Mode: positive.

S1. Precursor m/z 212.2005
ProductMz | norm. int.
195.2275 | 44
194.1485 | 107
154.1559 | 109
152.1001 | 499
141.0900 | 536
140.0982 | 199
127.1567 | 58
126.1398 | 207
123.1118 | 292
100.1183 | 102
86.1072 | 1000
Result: Tentative composition C13H26NO+. This scan alone may not settle the call. Some main peaks are unassigned, so the spectrum may be mixed. Eluted at 2027 s.

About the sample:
Species: Homo sapiens
MS platform: LTQ Velos ETD
Study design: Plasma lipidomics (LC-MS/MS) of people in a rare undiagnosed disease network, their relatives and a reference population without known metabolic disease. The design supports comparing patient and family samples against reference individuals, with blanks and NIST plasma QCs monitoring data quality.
Method: LC-MS/MS lipidomics positive mode
Clinical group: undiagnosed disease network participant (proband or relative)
Material: blood plasma
Title: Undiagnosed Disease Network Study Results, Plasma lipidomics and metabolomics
